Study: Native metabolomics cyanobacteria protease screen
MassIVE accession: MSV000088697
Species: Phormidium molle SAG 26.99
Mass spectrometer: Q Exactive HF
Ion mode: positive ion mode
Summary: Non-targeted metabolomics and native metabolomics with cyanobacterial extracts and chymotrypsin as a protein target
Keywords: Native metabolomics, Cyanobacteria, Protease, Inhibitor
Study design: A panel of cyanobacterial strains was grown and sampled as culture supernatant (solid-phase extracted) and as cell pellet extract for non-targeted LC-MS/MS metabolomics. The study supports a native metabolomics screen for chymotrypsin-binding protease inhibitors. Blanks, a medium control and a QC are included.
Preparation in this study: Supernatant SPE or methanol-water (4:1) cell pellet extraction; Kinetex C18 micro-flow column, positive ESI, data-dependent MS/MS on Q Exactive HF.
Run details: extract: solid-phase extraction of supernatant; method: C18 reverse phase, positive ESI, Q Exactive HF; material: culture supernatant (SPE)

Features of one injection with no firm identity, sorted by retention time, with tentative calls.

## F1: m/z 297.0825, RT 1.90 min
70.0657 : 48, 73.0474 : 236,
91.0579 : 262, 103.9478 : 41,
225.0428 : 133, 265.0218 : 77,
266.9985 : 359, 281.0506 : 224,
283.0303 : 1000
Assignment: Reads as iron adduct ion (FeC10H25O4S+). (p = 0.68)

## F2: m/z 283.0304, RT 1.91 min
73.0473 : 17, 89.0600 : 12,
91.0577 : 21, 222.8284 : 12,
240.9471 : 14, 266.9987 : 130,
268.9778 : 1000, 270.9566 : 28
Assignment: Reads as inorganic or metal-containing ion. (p = 0.80)

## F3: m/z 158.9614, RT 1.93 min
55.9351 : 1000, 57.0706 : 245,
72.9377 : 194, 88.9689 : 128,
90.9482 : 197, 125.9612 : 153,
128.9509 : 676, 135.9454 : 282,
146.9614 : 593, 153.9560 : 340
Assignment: Reads as inorganic or metal-containing ion. (p = 0.80)

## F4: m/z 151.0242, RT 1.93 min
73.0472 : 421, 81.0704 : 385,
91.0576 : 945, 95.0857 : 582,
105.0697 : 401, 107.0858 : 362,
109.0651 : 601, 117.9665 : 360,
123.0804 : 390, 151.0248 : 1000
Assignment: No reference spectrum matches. No formula scored well.

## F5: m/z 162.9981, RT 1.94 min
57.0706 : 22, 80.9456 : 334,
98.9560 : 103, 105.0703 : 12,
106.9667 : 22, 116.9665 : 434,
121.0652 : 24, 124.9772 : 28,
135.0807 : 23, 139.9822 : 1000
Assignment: Reads as inorganic or metal-containing ion. (p = 0.80)

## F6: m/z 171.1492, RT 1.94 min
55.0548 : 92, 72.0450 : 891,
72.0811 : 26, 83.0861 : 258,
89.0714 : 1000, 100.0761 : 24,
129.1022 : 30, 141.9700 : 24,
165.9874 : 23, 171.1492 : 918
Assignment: C9H19N2O+; most likely C9H18N2O as [M+H]+. No structure assigned. (p = 0.90).
Ranked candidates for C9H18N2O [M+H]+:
3-Cyclohexyl-1,1-dimethylurea, CN(C)C(=O)NC1CCCCC1 (0.28)
none of these (0.72)
Peak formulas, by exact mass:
m/z 55.0548 C4H7+
m/z 72.0450 C3H6NO+ (loss of C6H13N)
m/z 83.0861 C6H11+ (loss of C3H8N2O)
m/z 89.0714 C3H9N2O+ (loss of C6H10)
m/z 171.1492 C9H19N2O+ precursor

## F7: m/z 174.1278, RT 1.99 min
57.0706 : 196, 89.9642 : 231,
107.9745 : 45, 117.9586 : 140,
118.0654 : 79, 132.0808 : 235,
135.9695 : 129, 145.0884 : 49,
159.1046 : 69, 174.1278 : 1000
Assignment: [M+H]+ of C12H15N; best candidate, uncertain: 2,2,4-Trimethyl-1,2-dihydroquinoline, CC1=CC(C)(C)Nc2ccccc21. (p = 0.64).
Ranked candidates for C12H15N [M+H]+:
2,2,4-Trimethyl-1,2-dihydroquinoline, CC1=CC(C)(C)Nc2ccccc21 (0.64)
3-tert-butyl-1H-indole, CC(C)(C)c1c[nH]c2ccccc12 (0.06)
2-tert-butyl-3H-indole, CC(C)(C)C1=Nc2ccccc2C1 (0.04)
none of these (0.26)
Peak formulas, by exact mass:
m/z 57.0706 C4H9+
m/z 118.0654 C8H8N+ (loss of C4H8)
m/z 132.0808 C9H10N+ (loss of C3H6)
m/z 145.0884 C10H11N+•
m/z 159.1046 C11H13N+•
m/z 174.1278 C12H16N+ precursor

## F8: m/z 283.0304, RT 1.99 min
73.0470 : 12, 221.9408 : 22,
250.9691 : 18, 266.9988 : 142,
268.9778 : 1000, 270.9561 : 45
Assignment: Reads as inorganic or metal-containing ion. (p = 0.80)

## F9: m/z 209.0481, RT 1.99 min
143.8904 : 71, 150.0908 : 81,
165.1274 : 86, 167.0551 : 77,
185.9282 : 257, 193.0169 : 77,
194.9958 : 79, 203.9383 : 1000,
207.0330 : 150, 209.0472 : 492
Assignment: Reads as inorganic or metal-containing ion. (p = 0.80)

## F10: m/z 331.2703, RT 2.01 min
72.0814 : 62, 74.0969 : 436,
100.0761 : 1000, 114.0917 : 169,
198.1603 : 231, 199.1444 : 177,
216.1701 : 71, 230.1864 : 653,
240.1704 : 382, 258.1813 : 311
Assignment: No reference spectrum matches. Formula candidates: C16H35N4O3+, score 0.72. The first would be C16H34N4O3 as [M+H]+. Assuming C16H35N4O3+: fragments: 258.1813 C12H24N3O3+, 230.1864 C11H24N3O2+, 199.1444 C10H19N2O2+, 198.1603 C10H20N3O+, 114.0917 C6H12NO+, 100.0761 C5H10NO+, 74.0969 C4H12N+, 72.0814 C4H10N+.

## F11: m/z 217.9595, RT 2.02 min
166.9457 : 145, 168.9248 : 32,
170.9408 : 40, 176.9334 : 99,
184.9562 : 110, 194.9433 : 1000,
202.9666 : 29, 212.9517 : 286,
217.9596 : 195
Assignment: Reads as inorganic or metal-containing ion. (p = 0.80)

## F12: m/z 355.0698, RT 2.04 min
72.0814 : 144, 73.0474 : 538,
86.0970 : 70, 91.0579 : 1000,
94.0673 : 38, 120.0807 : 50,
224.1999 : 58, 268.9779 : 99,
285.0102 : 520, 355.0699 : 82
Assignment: Reads as siloxane background ion. (p = 0.95)

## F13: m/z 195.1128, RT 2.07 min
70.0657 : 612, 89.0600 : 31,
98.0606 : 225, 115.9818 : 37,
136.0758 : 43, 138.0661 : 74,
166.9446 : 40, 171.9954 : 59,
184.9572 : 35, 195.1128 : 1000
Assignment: Tentatively O=C1C2CCCN2C(=O)C2CCCN12 or a related isomer (C10H14N2O2, [M+H]+). Likely class: Carboxylic acids and derivatives. (p = 0.58).
Ranked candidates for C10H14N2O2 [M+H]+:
O=C1C2CCCN2C(=O)C2CCCN12 (0.58)
C=CCC1NC(=O)C2CCCN2C1=O (0.04)
none of these (0.38)
Peak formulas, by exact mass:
m/z 70.0657 C4H8N+
m/z 98.0606 C5H8NO+ (loss of C5H7NO)
m/z 136.0758 C8H10NO+ (loss of C2H5NO)
m/z 195.1128 C10H15N2O2+ precursor

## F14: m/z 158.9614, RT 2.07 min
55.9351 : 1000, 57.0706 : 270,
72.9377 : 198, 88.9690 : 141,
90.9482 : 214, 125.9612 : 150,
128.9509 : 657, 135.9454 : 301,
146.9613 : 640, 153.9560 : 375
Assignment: Reads as inorganic or metal-containing ion. (p = 0.80)

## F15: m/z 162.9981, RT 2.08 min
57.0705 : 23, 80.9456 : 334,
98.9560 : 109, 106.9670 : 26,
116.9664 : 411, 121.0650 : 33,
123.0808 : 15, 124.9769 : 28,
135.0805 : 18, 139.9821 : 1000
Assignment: Reads as inorganic or metal-containing ion. (p = 0.80)

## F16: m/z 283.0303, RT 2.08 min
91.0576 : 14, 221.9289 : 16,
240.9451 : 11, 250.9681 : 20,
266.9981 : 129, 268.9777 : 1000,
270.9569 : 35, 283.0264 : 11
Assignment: Reads as inorganic or metal-containing ion. (p = 0.80)

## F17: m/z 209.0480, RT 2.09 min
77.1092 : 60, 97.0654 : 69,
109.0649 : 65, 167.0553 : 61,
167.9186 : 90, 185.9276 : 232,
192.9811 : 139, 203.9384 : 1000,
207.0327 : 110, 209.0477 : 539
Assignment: Reads as inorganic or metal-containing ion. (p = 0.80)

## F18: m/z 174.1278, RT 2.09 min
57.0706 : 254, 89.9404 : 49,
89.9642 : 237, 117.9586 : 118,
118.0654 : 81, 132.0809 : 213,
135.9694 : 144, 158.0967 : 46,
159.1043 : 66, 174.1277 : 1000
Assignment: [M+H]+ of C12H15N; best candidate, uncertain: 2,2,4-Trimethyl-1,2-dihydroquinoline, CC1=CC(C)(C)Nc2ccccc21. (p = 0.65).
Ranked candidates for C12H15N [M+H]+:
2,2,4-Trimethyl-1,2-dihydroquinoline, CC1=CC(C)(C)Nc2ccccc21 (0.65)
3-tert-butyl-1H-indole, CC(C)(C)c1c[nH]c2ccccc12 (0.06)
2-tert-butyl-3H-indole, CC(C)(C)C1=Nc2ccccc2C1 (0.04)
none of these (0.25)
Peak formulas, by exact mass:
m/z 57.0706 C4H9+
m/z 118.0654 C8H8N+ (loss of C4H8)
m/z 132.0809 C9H10N+ (loss of C3H6)
m/z 158.0967 C11H12N+ (loss of CH4)
m/z 159.1043 C11H13N+•
m/z 174.1277 C12H16N+ precursor

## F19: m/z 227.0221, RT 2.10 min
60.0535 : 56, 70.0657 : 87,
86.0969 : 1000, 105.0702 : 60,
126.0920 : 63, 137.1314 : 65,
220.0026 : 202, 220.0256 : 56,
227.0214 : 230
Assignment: Reads as inorganic or metal-containing ion. This scan alone may not settle the call. (p = 0.78)

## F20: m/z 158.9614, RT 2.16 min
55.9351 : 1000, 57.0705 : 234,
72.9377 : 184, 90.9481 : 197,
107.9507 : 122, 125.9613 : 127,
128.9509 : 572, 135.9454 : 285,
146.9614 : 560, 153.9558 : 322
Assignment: Reads as inorganic or metal-containing ion. (p = 0.80)

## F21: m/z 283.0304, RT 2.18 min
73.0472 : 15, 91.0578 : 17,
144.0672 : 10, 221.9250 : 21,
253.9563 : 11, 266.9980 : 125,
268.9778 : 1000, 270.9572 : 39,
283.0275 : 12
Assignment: Reads as inorganic or metal-containing ion. (p = 0.80)

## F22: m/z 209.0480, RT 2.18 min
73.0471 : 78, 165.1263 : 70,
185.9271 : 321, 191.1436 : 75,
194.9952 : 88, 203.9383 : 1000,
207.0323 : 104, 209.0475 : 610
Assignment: Reads as inorganic or metal-containing ion. (p = 0.80)

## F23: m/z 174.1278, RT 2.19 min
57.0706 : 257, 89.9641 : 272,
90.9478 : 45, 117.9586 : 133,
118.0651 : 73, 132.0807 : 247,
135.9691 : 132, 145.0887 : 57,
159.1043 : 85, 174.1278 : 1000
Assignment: Composition C12H16N+; not identified further. (p = 1.00).
Peak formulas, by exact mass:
m/z 57.0706 C4H9+
m/z 118.0651 C8H8N+ (loss of C4H8)
m/z 132.0807 C9H10N+ (loss of C3H6)
m/z 145.0887 C10H11N+•
m/z 159.1043 C11H13N+•
m/z 174.1278 C12H16N+ precursor

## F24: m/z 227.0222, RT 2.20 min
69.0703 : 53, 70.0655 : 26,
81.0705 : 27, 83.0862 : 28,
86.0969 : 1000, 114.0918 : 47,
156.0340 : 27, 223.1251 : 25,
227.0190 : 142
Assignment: Reads as inorganic or metal-containing ion. This scan alone may not settle the call. (p = 0.78)

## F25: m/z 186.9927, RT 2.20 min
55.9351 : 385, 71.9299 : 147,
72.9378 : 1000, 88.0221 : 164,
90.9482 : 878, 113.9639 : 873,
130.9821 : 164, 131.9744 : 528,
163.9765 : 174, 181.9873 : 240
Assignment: Reads as inorganic or metal-containing ion. (p = 0.80)

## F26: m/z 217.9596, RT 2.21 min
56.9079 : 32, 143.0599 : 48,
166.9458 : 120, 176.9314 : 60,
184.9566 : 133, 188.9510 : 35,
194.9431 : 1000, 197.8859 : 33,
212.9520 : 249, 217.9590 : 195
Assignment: Reads as inorganic or metal-containing ion. (p = 0.80)

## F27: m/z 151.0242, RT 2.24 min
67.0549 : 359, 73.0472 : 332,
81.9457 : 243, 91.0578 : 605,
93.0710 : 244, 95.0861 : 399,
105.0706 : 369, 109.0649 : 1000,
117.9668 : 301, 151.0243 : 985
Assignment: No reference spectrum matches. No formula scored well.

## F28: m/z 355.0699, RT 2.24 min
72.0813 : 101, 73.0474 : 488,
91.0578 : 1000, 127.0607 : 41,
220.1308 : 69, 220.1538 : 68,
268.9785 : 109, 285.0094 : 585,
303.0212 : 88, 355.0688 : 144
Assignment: Reads as siloxane background ion. (p = 0.95)

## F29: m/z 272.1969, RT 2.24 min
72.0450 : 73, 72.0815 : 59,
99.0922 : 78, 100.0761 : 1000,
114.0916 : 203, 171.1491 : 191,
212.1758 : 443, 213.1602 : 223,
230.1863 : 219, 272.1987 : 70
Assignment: [M+H]+ of C13H25N3O3; best candidate, uncertain: N-[4-[3-acetamidopropyl(acetyl)amino]butyl]acetamide, CC(=O)NCCCCN(CCCNC(C)=O)C(C)=O. Likely class: Carboxylic acids and derivatives. (p = 0.56).
Ranked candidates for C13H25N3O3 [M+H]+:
N-[4-[3-acetamidopropyl(acetyl)amino]butyl]acetamide, CC(=O)NCCCCN(CCCNC(C)=O)C(C)=O (0.56)
none of these (0.44)
Peak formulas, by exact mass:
m/z 72.0450 C3H6NO+
m/z 72.0815 C4H10N+
m/z 99.0922 C5H11N2+
m/z 100.0761 C5H10NO+
m/z 114.0916 C6H12NO+
m/z 171.1491 C9H19N2O+
m/z 212.1758 C11H22N3O+ (loss of C2H4O2)
m/z 213.1602 C11H21N2O2+ (loss of C2H5NO)
m/z 230.1863 C11H24N3O2+ (loss of C2H2O)
m/z 272.1987 C13H26N3O3+ precursor

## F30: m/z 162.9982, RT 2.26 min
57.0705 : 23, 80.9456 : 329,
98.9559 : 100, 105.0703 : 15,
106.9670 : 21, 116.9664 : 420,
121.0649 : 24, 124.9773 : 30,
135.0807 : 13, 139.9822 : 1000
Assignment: Reads as inorganic or metal-containing ion. (p = 0.80)

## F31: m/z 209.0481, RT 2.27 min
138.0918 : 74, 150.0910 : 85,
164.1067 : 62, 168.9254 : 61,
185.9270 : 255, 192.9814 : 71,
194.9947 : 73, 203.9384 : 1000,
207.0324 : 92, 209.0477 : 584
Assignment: Reads as inorganic or metal-containing ion. (p = 0.80)

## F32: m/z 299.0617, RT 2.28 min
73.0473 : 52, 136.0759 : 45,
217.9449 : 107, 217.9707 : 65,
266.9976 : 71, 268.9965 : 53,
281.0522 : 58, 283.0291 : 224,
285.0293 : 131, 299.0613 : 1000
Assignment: Reads as metal adduct ion. (p = 0.52)

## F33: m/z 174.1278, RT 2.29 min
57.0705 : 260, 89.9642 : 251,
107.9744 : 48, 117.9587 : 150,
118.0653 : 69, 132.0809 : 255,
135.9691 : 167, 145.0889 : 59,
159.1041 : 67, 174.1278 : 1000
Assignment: [M+H]+ of C12H15N; best candidate, uncertain: 2,2,4-Trimethyl-1,2-dihydroquinoline, CC1=CC(C)(C)Nc2ccccc21. (p = 0.65).
Ranked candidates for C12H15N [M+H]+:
2,2,4-Trimethyl-1,2-dihydroquinoline, CC1=CC(C)(C)Nc2ccccc21 (0.65)
3-tert-butyl-1H-indole, CC(C)(C)c1c[nH]c2ccccc12 (0.06)
2-tert-butyl-3H-indole, CC(C)(C)C1=Nc2ccccc2C1 (0.04)
none of these (0.25)
Peak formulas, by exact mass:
m/z 57.0705 C4H9+
m/z 118.0653 C8H8N+ (loss of C4H8)
m/z 132.0809 C9H10N+ (loss of C3H6)
m/z 145.0889 C10H11N+•
m/z 159.1041 C11H13N+•
m/z 174.1278 C12H16N+ precursor

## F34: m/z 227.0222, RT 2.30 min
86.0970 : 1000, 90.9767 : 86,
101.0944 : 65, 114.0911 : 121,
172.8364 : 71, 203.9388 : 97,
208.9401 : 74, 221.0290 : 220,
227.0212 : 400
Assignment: Reads as inorganic or metal-containing ion. This scan alone may not settle the call. (p = 0.78)
